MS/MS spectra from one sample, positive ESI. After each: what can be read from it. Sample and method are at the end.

Spectrum(spectrumId=1, precMz=456.2955, precursorCharge="1+", peaks=[(95.0496, 617, "C6H7O+"), (113.0964, 288, "C7H13O+"), (133.1013, 371, "C10H13+"), (173.1328, 292, "C13H17+"), (175.1481, 365, "C13H19+"), (191.1431, 1000, "C13H19O+"), (201.1275, 913, "C14H17O+"), (219.1380, 702, "C14H19O2+"), (237.1485, 402, "C14H21O3+"), (297.1679, 360)])
Call: Tentatively C=CC1(C)CC(=O)C2(O)C(C)(O1)C(OC(=O)CCC)C(O)C1C(C)(C)CCC(O)C12C or a related isomer (C24H38O7, [M+NH4]+). Class: Prenol lipids. Retention 9.2 min.

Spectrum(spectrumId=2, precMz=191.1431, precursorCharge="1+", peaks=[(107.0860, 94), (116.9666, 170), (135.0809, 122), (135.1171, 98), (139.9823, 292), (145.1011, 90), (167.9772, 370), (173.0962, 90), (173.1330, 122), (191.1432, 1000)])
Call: Tentative composition C13H19O+. May be an in-source fragment. Retention 9.3 min.

Spectrum(spectrumId=3, precMz=727.3427, precursorCharge="1+", peaks=[(294.1423, 113, "C12H21N3NaO4+"), (363.1628, 47, "C12H23N6O7+"), (391.1953, 197), (460.2165, 72, "C20H31N5NaO6+"), (474.2002, 140), (513.2468, 53), (541.2425, 67), (584.2844, 183, "C31H39N5NaO5+"), (630.2897, 185, "C32H41N5NaO7+ (loss of C5H7NO)"), (727.3423, 1000, "precursor")])
Call: Tentatively Antibiotic A-54556B, CC=CC=CC=CC(=O)NC(Cc1ccccc1)C(=O)NC1COC(=O)C2CCCN2C(=O)C(C)NC(=O)C(C)N(C)C(=O)C2CCCN2C1=O or a related isomer (C37H48N6O8, [M+Na]+). Class: Peptidomimetics. Retention 9.3 min.
Ranked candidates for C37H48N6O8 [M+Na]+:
- Antibiotic A-54556B, CC=CC=CC=CC(=O)NC(Cc1ccccc1)C(=O)NC1COC(=O)C2CCCN2C(=O)C(C)NC(=O)C(C)N(C)C(=O)C2CCCN2C1=O 62%
- something else 38%

Spectrum(spectrumId=4, precMz=705.3608, precursorCharge="1+", peaks=[(70.0658, 261, "C4H8N+"), (86.0606, 222, "C4H8NO+"), (93.0703, 215, "C7H9+"), (114.0553, 580, "C5H8NO2+"), (116.0709, 139, "C5H10NO2+"), (121.0650, 1000, "C8H9O+"), (183.1129, 160, "C9H15N2O2+"), (252.1343, 380, "C12H18N3O3+"), (268.1332, 149, "C17H18NO2+"), (420.2241, 152, "C20H30N5O5+")])
Call: Tentatively Antibiotic A-54556B, CC=CC=CC=CC(=O)NC(Cc1ccccc1)C(=O)NC1COC(=O)C2CCCN2C(=O)C(C)NC(=O)C(C)N(C)C(=O)C2CCCN2C1=O or a related isomer (C37H48N6O8, [M+H]+). Class: Peptidomimetics. Retention 9.3 min.
Ranked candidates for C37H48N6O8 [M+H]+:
- Antibiotic A-54556B, CC=CC=CC=CC(=O)NC(Cc1ccccc1)C(=O)NC1COC(=O)C2CCCN2C(=O)C(C)NC(=O)C(C)N(C)C(=O)C2CCCN2C1=O 70%
- something else 30%

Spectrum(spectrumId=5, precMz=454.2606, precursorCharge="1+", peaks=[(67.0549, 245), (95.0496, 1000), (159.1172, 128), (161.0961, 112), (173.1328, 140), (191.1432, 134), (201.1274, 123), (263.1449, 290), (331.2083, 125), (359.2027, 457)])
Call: Low-mass fragments fit 173.1328 C13H17+, 161.0961 C11H13O+, 159.1172 C12H15+, 95.0496 C6H7O+. No confident formula. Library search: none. Retention 9.3 min.

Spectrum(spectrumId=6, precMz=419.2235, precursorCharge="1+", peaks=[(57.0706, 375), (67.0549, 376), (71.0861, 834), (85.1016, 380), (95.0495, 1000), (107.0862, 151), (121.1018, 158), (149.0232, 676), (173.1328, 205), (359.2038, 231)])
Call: Precursor loses C2H4O2 to 359.2038. Low-mass fragments fit 173.1328 C13H17+, 149.0232 C8H5O3+, 121.1018 C9H13+, 95.0495 C6H7O+, 85.1016 C6H13+. No confident formula. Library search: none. Retention 9.3 min.

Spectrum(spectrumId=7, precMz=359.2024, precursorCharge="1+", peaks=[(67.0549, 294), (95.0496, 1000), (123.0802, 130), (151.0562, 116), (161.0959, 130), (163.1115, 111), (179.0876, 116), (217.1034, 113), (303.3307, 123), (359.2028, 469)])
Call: Low-mass fragments fit 161.0959 C11H13O+, 123.0802 C8H11O+, 95.0496 C6H7O+. No confident formula. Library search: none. Retention 9.3 min.

Spectrum(spectrumId=8, precMz=438.2346, precursorCharge="1+", peaks=[(70.0658, 566, "C4H8N+"), (141.1024, 107, "C7H13N2O+"), (167.0816, 453, "C8H11N2O2+"), (195.0765, 324, "C9H11N2O3+"), (222.1237, 191, "C11H16N3O2+"), (234.1237, 219, "C12H16N3O2+"), (252.1343, 1000, "C12H18N3O3+"), (270.1447, 203, "C12H20N3O4+"), (280.1292, 676, "C13H18N3O4+"), (420.2238, 203, "C20H30N5O5+ (loss of H2O)")])
Call: Ion C20H32N5O6+, likely [M+H]+ of C20H31N5O6; structure open. Retention 9.3 min.
Ranked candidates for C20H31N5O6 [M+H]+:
- CC1NC(=O)C(C)N(C)C(=O)C2CCCN2C(=O)C(N)COC(=O)C2CCCN2C1=O 23%
- something else 77%

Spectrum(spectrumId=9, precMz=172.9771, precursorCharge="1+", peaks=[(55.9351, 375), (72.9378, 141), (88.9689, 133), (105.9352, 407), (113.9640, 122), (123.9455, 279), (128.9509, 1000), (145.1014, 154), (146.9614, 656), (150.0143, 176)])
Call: Reads as inorganic or metal-containing ion. Retention 9.4 min.

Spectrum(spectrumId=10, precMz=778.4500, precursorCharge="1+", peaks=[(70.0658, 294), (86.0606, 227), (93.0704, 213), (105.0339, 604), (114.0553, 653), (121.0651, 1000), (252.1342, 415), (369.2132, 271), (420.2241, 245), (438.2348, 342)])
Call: Low-mass fragments fit 121.0651 C8H9O+, 114.0553 C5H8NO2+, 93.0704 C7H9+, 86.0606 C4H8NO+. No confident formula. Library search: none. Retention 9.4 min.

Spectrum(spectrumId=11, precMz=876.3201, precursorCharge="1+", peaks=[(105.0339, 344, "C7H5O+"), (105.0707, 43, "C8H9+"), (119.0855, 47, "C9H11+"), (144.0428, 81, "C7H7NNaO+"), (308.0890, 1000, "C16H15NNaO4+"), (349.1426, 42, "C20H22NaO4+"), (409.1623, 75, "C22H26NaO6+"), (469.1866, 83, "C26H29O8+"), (531.1978, 317), (591.2196, 88, "C31H36NaO10+")])
Call: [M+Na]+ of C47H51NO14; best candidate, uncertain: Paclitaxel, CC(=O)OC1C(=O)C2(C)C(O)CC3OCC3(OC(C)=O)C2C(OC(=O)c2ccccc2)C2(O)CC(OC(=O)C(O)C(NC(=O)c3ccccc3)c3ccccc3)C(C)=C1C2(C)C. Class: Prenol lipids. Retention 9.4 min.
Ranked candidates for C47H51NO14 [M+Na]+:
- Paclitaxel, CC(=O)OC1C(=O)C2(C)C(O)CC3OCC3(OC(C)=O)C2C(OC(=O)c2ccccc2)C2(O)CC(OC(=O)C(O)C(NC(=O)c3ccccc3)c3ccccc3)C(C)=C1C2(C)C 55%
- CC(=O)OC1C(=O)C2(C)C(O)CC3OCC3(OC(=O)c3ccccc3)C2C(OC(C)=O)C2(O)CC(OC(=O)C(O)C(NC(=O)c3ccccc3)c3ccccc3)C(C)=C1C2(C)C 5%
- CC(=O)OC1C(=O)C2(C)C(O)CC(OC(C)=O)C3(CO3)C2C(OC(=O)c2ccccc2)C2(O)CC(OC(=O)C(O)C(NC(=O)c3ccccc3)c3ccccc3)C(C)=C1C2(C)C 4%
- something else 36%

Spectrum(spectrumId=12, precMz=729.3588, precursorCharge="1+", peaks=[(205.0944, 63), (224.2490, 63), (294.1404, 53), (391.1944, 167, "C14H27N6O7+"), (460.2150, 70), (476.2148, 112, "C22H30N5O7+"), (543.2541, 77, "C24H36N6NaO7+"), (586.2953, 166), (632.2993, 151, "C35H42N3O8+ (loss of C2H8N3Na)"), (729.3582, 1000, "precursor")])
Call: Ion C37H50N6NaO8+, likely [M+Na]+ of C37H50N6O8; structure open. Retention 9.5 min.
Ranked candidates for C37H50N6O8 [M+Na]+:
- CCCC=CC=CC(=O)NC(Cc1ccccc1)C(=O)NC1COC(=O)C2CCCN2C(=O)C(C)NC(=O)C(C)N(C)C(=O)C2CCCN2C1=O (in silico) 14%
- something else 86%

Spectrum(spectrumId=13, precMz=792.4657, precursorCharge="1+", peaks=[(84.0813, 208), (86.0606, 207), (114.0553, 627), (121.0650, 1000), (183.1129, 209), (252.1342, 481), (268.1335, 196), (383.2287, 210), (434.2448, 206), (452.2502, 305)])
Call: Low-mass fragments fit 121.0650 C8H9O+, 114.0553 C5H8NO2+, 86.0606 C4H8NO+, 84.0813 C5H10N+. No confident formula. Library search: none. Retention 9.5 min.

Spectrum(spectrumId=14, precMz=764.4343, precursorCharge="1+", peaks=[(84.0813, 207, "C5H10N+"), (86.0607, 194, "C4H8NO+"), (114.0553, 621, "C5H8NO2+"), (121.0650, 1000, "C8H9O+"), (130.0865, 173, "C6H12NO2+"), (183.1129, 192, "C9H15N2O2+"), (252.1348, 470, "C12H18N3O3+"), (268.1340, 186, "C17H18NO2+"), (434.2449, 175, "C26H32N3O3+"), (452.2513, 193, "C21H34N5O6+")])
Call: Tentative composition C40H58N7O8+. Retention 9.5 min.

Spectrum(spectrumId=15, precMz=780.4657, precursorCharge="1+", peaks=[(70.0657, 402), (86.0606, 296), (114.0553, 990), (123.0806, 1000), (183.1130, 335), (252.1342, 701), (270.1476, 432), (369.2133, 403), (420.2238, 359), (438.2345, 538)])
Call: Low-mass fragments fit 123.0806 C8H11O+, 114.0553 C5H8NO2+, 86.0606 C4H8NO+. No confident formula. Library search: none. Retention 9.5 min.

Spectrum(spectrumId=16, precMz=171.1492, precursorCharge="1+", peaks=[(55.0549, 100, "C4H7+"), (72.0450, 846, "C3H6NO+ (loss of C6H13N)"), (83.0862, 271, "C6H11+ (loss of C3H8N2O)"), (89.0715, 1000, "C3H9N2O+ (loss of C6H10)"), (89.9404, 50), (100.1123, 57, "C6H14N+ (loss of C3H5NO)"), (126.9555, 41), (130.9666, 46), (148.9773, 153), (171.1493, 872, "precursor")])
Call: Ion C9H19N2O+, likely [M+H]+ of C9H18N2O; structure open. Retention 9.6 min.
Ranked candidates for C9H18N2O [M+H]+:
- 3-Cyclohexyl-1,1-dimethylurea, CN(C)C(=O)NC1CCCCC1 15%
- something else 85%

Spectrum(spectrumId=17, precMz=155.1068, precursorCharge="1+", peaks=[(55.0549, 156, "C4H7+"), (67.0549, 484, "C5H7+ (loss of C4H8O2)"), (69.0705, 324, "C5H9+ (loss of C4H6O2)"), (71.0498, 107, "C4H7O+ (loss of C5H8O)"), (72.9377, 254), (81.0704, 108, "C6H9+ (loss of C3H6O2)"), (109.1015, 1000, "C8H13+ (loss of CH2O2)"), (113.9640, 311), (131.9743, 181), (155.1067, 298, "precursor")])
Call: Ion C9H15O2+, likely [M+H]+ of C9H14O2; structure open. Retention 9.6 min.

Spectrum(spectrumId=18, precMz=203.1432, precursorCharge="1+", peaks=[(69.0705, 358, "C5H9+"), (119.0860, 411, "C9H11+ (loss of C5H8O)"), (147.0806, 473, "C10H11O+ (loss of C4H8)"), (157.1014, 359, "C12H13+ (loss of C2H6O)"), (159.1170, 269, "C12H15+ (loss of C2H4O)"), (161.0233, 959), (161.0598, 469), (185.0596, 407), (185.1324, 290, "C14H17+ (loss of H2O)"), (203.1431, 1000, "precursor")])
Call: The ion is C14H19O+. Retention 9.6 min.

Spectrum(spectrumId=19, precMz=769.3906, precursorCharge="1+", peaks=[(95.0859, 82, "C7H11+"), (123.0806, 82, "C8H11O+"), (151.0749, 184, "C9H11O2+"), (294.1427, 169), (363.1647, 102, "C16H27O9+"), (407.2269, 135), (500.2164, 229, "C26H32N2O8+•"), (567.2582, 101, "C32H39O9+"), (656.3057, 342, "C35H46NO11+"), (769.3893, 1000, "precursor")])
Call: Tentatively CCCNCc1c2c(O)c3c(O)c(C)c4c(c3c1O)C(=O)C(C)(OC=CC(OC)C(C)C(OC(C)=O)C(C)C(O)C(C)C(O)C(C)C=CC=C(C)C(=O)N2)O4 or a related isomer (C41H56N2O12, [M+H]+). This scan alone may not settle the call. Retention 9.6 min.
Ranked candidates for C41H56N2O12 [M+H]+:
- CCN(CC)C(=O)COc1cc2c(O)c3c(O)c(C)c4c(c13)C(=O)C(C)(OC=CC(OC)C(C)C(O)C(C)C(O)C(C)C(O)C(C)C=CC=C(C)C(=O)N2)O4 21%
- CCCNCc1c2c(O)c3c(O)c(C)c4c(c3c1O)C(=O)C(C)(OC=CC(OC)C(C)C(OC(C)=O)C(C)C(O)C(C)C(O)C(C)C=CC=C(C)C(=O)N2)O4 5%
- something else 74%

Spectrum(spectrumId=20, precMz=679.4034, precursorCharge="1+", peaks=[(429.2602, 50), (447.2718, 472, "C24H40NaO6+"), (465.2816, 61), (487.3035, 215, "C27H44NaO6+"), (527.3354, 49, "C30H48NaO6+"), (567.3660, 150), (585.3768, 78, "C33H54NaO7+ (loss of C2H6O4)"), (643.3825, 61), (661.3925, 287, "C35H58NaO10+ (loss of H2O)"), (679.4031, 1000, "precursor")])
Call: Tentatively Monensin B, COC(C(C)C(=O)O)C(C)C1OC2(CCC(C)(C3CCC(C)(C4OC(C5OC(O)(CO)C(C)CC5C)CC4C)O3)O2)CC(O)C1C or a related isomer (C35H60O11, [M+Na]+). Class: Fatty Acyls. Retention 9.7 min.
Ranked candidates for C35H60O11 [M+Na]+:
- Monensin B, COC(C(C)C(=O)O)C(C)C1OC2(CCC(C)(C3CCC(C)(C4OC(C5OC(O)(CO)C(C)CC5C)CC4C)O3)O2)CC(O)C1C 26%
- something else 74%

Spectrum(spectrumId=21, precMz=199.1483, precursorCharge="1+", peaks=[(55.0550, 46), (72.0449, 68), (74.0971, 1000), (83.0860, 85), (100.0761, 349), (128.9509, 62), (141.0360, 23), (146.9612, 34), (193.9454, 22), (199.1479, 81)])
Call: The ion is C15H19+. This scan alone may not settle the call. Much of the strong signal is not assigned to this ion. Retention 9.8 min.

Spectrum(spectrumId=22, precMz=174.1279, precursorCharge="1+", peaks=[(118.0653, 175, "C8H8N+ (loss of C4H8)"), (125.0731, 37), (131.0731, 40), (132.0808, 259, "C9H10N+ (loss of C3H6)"), (134.0965, 67, "C9H12N+ (loss of C3H4)"), (145.0885, 46), (146.0964, 534, "C10H12N+ (loss of C2H4)"), (158.0964, 37, "C11H12N+ (loss of CH4)"), (159.1045, 72, "C11H13N+•"), (174.1277, 1000, "precursor")])
Call: Tentatively 2,2,4-Trimethyl-1,2-dihydroquinoline, CC1=CC(C)(C)Nc2ccccc21 or a related isomer (C12H15N, [M+H]+). Class: Quinolines and derivatives. Retention 9.9 min.
Ranked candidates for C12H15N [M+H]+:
- 2,2,4-Trimethyl-1,2-dihydroquinoline, CC1=CC(C)(C)Nc2ccccc21 45%
- something else 55%

Spectrum(spectrumId=23, precMz=769.3912, precursorCharge="1+", peaks=[(74.0971, 524, "C4H12N+"), (95.0860, 573, "C7H11+"), (107.0859, 383, "C8H11+"), (109.0652, 271, "C7H9O+"), (111.0808, 213, "C7H11O+"), (123.0807, 598, "C8H11O+"), (151.0755, 1000, "C9H11O2+"), (163.1118, 286, "C11H15O+"), (179.1068, 304, "C11H15O2+"), (272.0554, 327, "C14H10NO5+")])
Call: Tentatively CCCNCc1c2c(O)c3c(O)c(C)c4c(c3c1O)C(=O)C(C)(OC=CC(OC)C(C)C(OC(C)=O)C(C)C(O)C(C)C(O)C(C)C=CC=C(C)C(=O)N2)O4 or a related isomer (C41H56N2O12, [M+H]+). Retention 10.0 min.
Ranked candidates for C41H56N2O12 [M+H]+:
- CCN(CC)C(=O)COc1cc2c(O)c3c(O)c(C)c4c(c13)C(=O)C(C)(OC=CC(OC)C(C)C(O)C(C)C(O)C(C)C(O)C(C)C=CC=C(C)C(=O)N2)O4 29%
- CCCNCc1c2c(O)c3c(O)c(C)c4c(c3c1O)C(=O)C(C)(OC=CC(OC)C(C)C(OC(C)=O)C(C)C(O)C(C)C(O)C(C)C=CC=C(C)C(=O)N2)O4 7%
- something else 64%

Spectrum(spectrumId=24, precMz=617.4047, precursorCharge="1+", peaks=[(57.0341, 164, "C3H5O+"), (85.0291, 186, "C4H5O2+"), (95.0858, 168, "C7H11+"), (107.0860, 456, "C8H11+"), (123.0809, 273, "C8H11O+"), (125.0961, 1000, "C8H13O+"), (133.1017, 228, "C10H13+"), (149.0961, 689, "C10H13O+"), (161.0958, 239, "C11H13O+"), (167.1063, 159, "C10H15O2+")])
Call: Tentative composition C36H57O8+. Retention 10.0 min.

Spectrum(spectrumId=25, precMz=665.3871, precursorCharge="1+", peaks=[(123.0807, 58, "C8H11O+"), (151.0755, 41, "C9H11O2+"), (218.2503, 88), (273.0633, 72), (447.2720, 182, "C24H40NaO6+"), (465.2821, 59, "C24H42NaO7+"), (487.3025, 73, "C27H44NaO6+"), (591.3500, 73, "C31H52NaO9+ (loss of C3H6O2)"), (647.3772, 329, "C34H56NaO10+ (loss of H2O)"), (665.3870, 1000, "precursor")])
Call: Tentatively 3-O-Demethylmonensin B, CC1CC(C)C(O)(CO)OC1C1CC(C)C(C2(C)CCC(C3(C)CCC4(CC(O)C(C)C(C(C)C(O)C(C)C(=O)O)O4)O3)O2)O1 or a related isomer (C34H58O11, [M+Na]+). Class: Fatty Acyls. Retention 10.1 min.
Ranked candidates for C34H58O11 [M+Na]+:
- 3-O-Demethylmonensin B, CC1CC(C)C(O)(CO)OC1C1CC(C)C(C2(C)CCC(C3(C)CCC4(CC(O)C(C)C(C(C)C(O)C(C)C(=O)O)O4)O3)O2)O1 27%
- something else 73%

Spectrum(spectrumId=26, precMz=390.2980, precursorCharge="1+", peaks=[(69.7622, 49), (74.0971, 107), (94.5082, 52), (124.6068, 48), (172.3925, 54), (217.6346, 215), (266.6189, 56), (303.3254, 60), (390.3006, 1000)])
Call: Tentative composition C24H40NO3+. Retention 10.3 min.

Spectrum(spectrumId=27, precMz=987.6516, precursorCharge="1+", peaks=[(74.0970, 1000, "C4H12N+"), (84.0814, 139, "C5H10N+"), (95.0860, 94, "C7H11+"), (105.0702, 83, "C8H9+"), (107.0859, 112, "C8H11+"), (119.0858, 78, "C9H11+"), (130.0864, 107, "C6H12NO2+"), (133.1013, 89, "C10H13+"), (147.1169, 104, "C11H15+"), (175.1119, 84, "C12H15O+")])
Call: Tentatively CCOC1CCC(CC(C)C2CC(=O)C(C)C=C(C)C(OCC)C(OC)C(=O)C(C)CC(C)C=CC=CC=C(C)C(OC)CC3CCC(C)C(O)(O3)C(=O)C(=O)N3CCCCC3C(=O)O2)CC1OC or a related isomer (C55H87NO13, [M+NH4]+). Retention 10.3 min.
Ranked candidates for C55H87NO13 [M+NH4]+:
- CCCCOC1CCC(CC(C)C2CC(=O)C(C)C=C(C)C(O)C(OC)C(=O)C(C)CC(C)C=CC=CC=C(C)C(OC)CC3CCC(C)C(O)(O3)C(=O)C(=O)N3CCCCC3C(=O)O2)CC1OC 6%
- CCOC1CCC(CC(C)C2CC(=O)C(C)C=C(C)C(OCC)C(OC)C(=O)C(C)CC(C)C=CC=CC=C(C)C(OC)CC3CCC(C)C(O)(O3)C(=O)C(=O)N3CCCCC3C(=O)O2)CC1OC 6%
- C=C1C(C)CC(C)C=CC=CC=C(C)C(OC)CC2CCC(C)C(O)(O2)C(=O)C(=O)N2CCCCC2C(=O)OC(C(C)CC2CCC(OCCOC)C(OC)C2)CC(=O)C(C)C=C(C)C(O)C1OC 5%
- CCCOC1CCC(CC(C)C2CC(=O)C(C)C=C(C)C(OC)C(OC)C(=O)C(C)CC(C)C=CC=CC=C(C)C(OC)CC3CCC(C)C(O)(O3)C(=O)C(=O)N3CCCCC3C(=O)O2)CC1OC 4%
- something else 79%

Spectrum(spectrumId=28, precMz=931.5892, precursorCharge="1+", peaks=[(84.0813, 1000, "C5H10N+ tetrahydropyridinium (piperidine type)"), (93.0704, 512, "C7H9+"), (95.0860, 610, "C7H11+"), (105.0703, 567, "C8H9+"), (107.0859, 729, "C8H11+"), (119.0859, 483, "C9H11+"), (130.0865, 756, "C6H12NO2+"), (133.1013, 617, "C10H13+"), (147.1169, 754, "C11H15+"), (175.1118, 669, "C12H15O+")])
Call: [M+NH4]+ of C51H79NO13, probably Rapamycin, COC1CC2CCC(C)C(O)(O2)C(=O)C(=O)N2CCCCC2C(=O)OC(C(C)CC2CCC(O)C(OC)C2)CC(=O)C(C)C=C(C)C(O)C(OC)C(=O)C(C)CC(C)C=CC=CC=C1C. Class: Peptidomimetics. Retention 10.3 min.
Ranked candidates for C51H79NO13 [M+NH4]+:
- Rapamycin, COC1CC2CCC(C)C(O)(O2)C(=O)C(=O)N2CCCCC2C(=O)OC(C(C)CC2CCC(O)C(OC)C2)CC(=O)C(C)C=C(C)C(O)C(OC)C(=O)C(C)CC(C)C=CC=CC=C1C 78%
- Seco Rapamycin, COC(CC1CCC(C)C(O)(C(=O)C(=O)N2CCCCC2C(=O)O)O1)C(C)=CC=CC=CC(C)CC(C)C(=O)C(OC)C(O)C(C)=CC(C)C(=O)C=CC(C)CC1CCC(O)C(OC)C1 4%
- something else 18%

Spectrum(spectrumId=29, precMz=305.2110, precursorCharge="1+", peaks=[(69.0341, 337, "C4H5O+"), (81.0704, 303, "C6H9+"), (93.0705, 312, "C7H9+"), (95.0497, 310, "C6H7O+"), (107.0859, 244, "C8H11+"), (109.1015, 1000, "C8H13+"), (119.0859, 216, "C9H11+"), (121.1013, 271, "C9H13+"), (123.1171, 497, "C9H15+"), (135.0805, 250, "C9H11O+")])
Call: Ion C19H29O3+, likely [M+H]+ of C19H28O3; structure open. Retention 10.4 min.

Spectrum(spectrumId=30, precMz=600.4681, precursorCharge="1+", peaks=[(57.0707, 16), (87.0446, 44, "C4H7O2+"), (89.0602, 1000, "C4H9O2+"), (91.0577, 25), (107.0706, 18), (133.0861, 463, "C6H13O3+"), (177.1122, 100, "C8H17O4+"), (217.0267, 85), (303.3260, 22), (415.2524, 19)])
Call: Likely Polidocanol, CCCCCCCCCCCCOCCOCCOCCOCCOCCOCCOCCOCCOCCO or a close isomer (C30H62O10, [M+NH4]+). Class: Organooxygen compounds. Retention 10.4 min.
Ranked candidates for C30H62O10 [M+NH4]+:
- Polidocanol, CCCCCCCCCCCCOCCOCCOCCOCCOCCOCCOCCOCCOCCO 85%
- something else 15%

Spectrum(spectrumId=31, precMz=556.4420, precursorCharge="1+", peaks=[(57.0706, 21), (73.0653, 13), (87.0445, 34), (89.0602, 1000, "C4H9O2+"), (107.0706, 16), (130.0864, 18), (133.0861, 508, "C6H13O3+"), (177.1122, 128, "C8H17O4+"), (221.1383, 14), (371.2288, 28)])
Call: Likely Octaethylene glycol monododecyl ether, CCCCCCCCCCCCOCCOCCOCCOCCOCCOCCOCCOCCO or a close isomer (C28H58O9, [M+NH4]+). Class: Organooxygen compounds. Retention 10.4 min.
Ranked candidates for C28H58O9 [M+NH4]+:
- Octaethylene glycol monododecyl ether, CCCCCCCCCCCCOCCOCCOCCOCCOCCOCCOCCOCCO 71%
- something else 29%

Spectrum(spectrumId=32, precMz=864.5258, precursorCharge="1+", peaks=[(81.0705, 352, "C6H9+"), (84.0813, 1000, "C5H10N+"), (93.0704, 370, "C7H9+"), (105.0702, 465, "C8H9+"), (107.0859, 422, "C8H11+"), (119.0858, 388, "C9H11+"), (130.0865, 735, "C6H12NO2+"), (133.1013, 599, "C10H13+"), (147.1169, 588, "C11H15+"), (175.1119, 593, "C12H15O+")])
Call: Tentative composition C50H74NO11+. Retention 10.4 min.
Ranked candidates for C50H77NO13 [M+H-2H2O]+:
- COC1CC(CC(C)C2CC(=O)C(C)C=C(C)C(O)C(OC)C(=O)C(C)CC(C)C=CC=CC=C(C)C(O)CC3CCC(C)C(O)(O3)C(=O)C(=O)N3CCCCC3C(=O)O2)CCC1O 17%
- 41-O-demethylrapamycin, COC1CC2CCC(C)C(O)(O2)C(=O)C(=O)N2CCCCC2C(=O)OC(C(C)CC2CCC(O)C(O)C2)CC(=O)C(C)C=C(C)C(O)C(OC)C(=O)C(C)CC(C)C=CC=CC=C1C 3%
- something else 80%

Spectrum(spectrumId=33, precMz=882.5364, precursorCharge="1+", peaks=[(84.0813, 1000, "C5H10N+"), (93.0705, 377, "C7H9+"), (105.0702, 493, "C8H9+"), (107.0858, 439, "C8H11+"), (119.0858, 355, "C9H11+"), (130.0864, 652, "C6H12NO2+"), (133.1013, 581, "C10H13+"), (147.1169, 602, "C11H15+"), (157.1013, 332, "C12H13+"), (175.1118, 656, "C12H15O+")])
Call: Tentative composition C50H76NO12+. Retention 10.4 min.
Ranked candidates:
- COC1CC(CC(C)C2CC(=O)C(C)=CC(C)C(O)C(OC)C(=O)C(C)CC(C)C=CC=CC=C(C)C(O)CC3CCC(C)C(O)(O3)C(=O)C(=O)N3CCCCC3C(=O)O2)CCC1O as [M+H-H2O]+ 18%
- COC1CC(CC(C)C2CC(=O)C(C)C=C(C)C(O)C(OC)C(=O)C(C)CC(C)C=CC=CC=C(C)C=CC3CCC(C)C(O)(O3)C(=O)C(=O)N3CCCCC3C(=O)O2)CCC1O as [M+H]+ 5%
- 41-O-demethylrapamycin, COC1CC2CCC(C)C(O)(O2)C(=O)C(=O)N2CCCCC2C(=O)OC(C(C)CC2CCC(O)C(O)C2)CC(=O)C(C)C=C(C)C(O)C(OC)C(=O)C(C)CC(C)C=CC=CC=C1C as [M+H-H2O]+ 3%
- something else 74%

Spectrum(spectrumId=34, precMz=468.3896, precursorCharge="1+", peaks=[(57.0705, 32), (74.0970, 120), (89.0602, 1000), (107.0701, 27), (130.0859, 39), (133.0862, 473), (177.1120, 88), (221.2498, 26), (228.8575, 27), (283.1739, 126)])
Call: Ion C24H54NO7+, likely [M+NH4]+ of C24H50O7; structure open. Class: Organooxygen compounds. Retention 10.4 min.
Ranked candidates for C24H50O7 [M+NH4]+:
- Hexaethylene glycol monododecyl ether, CCCCCCCCCCCCOCCOCCOCCOCCOCCOCCO 15%
- CCCCCCCCCCC(C)OCCOCCOCCOCCOCCOCCO (in silico) 5%
- CCCCCCCC(CCCC)OCCOCCOCCOCCOCCOCCO 4%
- something else 76%

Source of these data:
Acquired on: Q Exactive HF
Study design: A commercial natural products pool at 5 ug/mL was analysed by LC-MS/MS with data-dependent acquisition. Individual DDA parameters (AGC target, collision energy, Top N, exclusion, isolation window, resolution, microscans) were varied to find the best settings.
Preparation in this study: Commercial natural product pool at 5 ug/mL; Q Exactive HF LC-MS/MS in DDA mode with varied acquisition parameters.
Sample metadata: method: DDA, microscans 4; material: commercial natural products pool; dose: 5 ug/mL
Project: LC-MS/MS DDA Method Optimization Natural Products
Keywords: Natural compounds, Parameters, DDA
MassIVE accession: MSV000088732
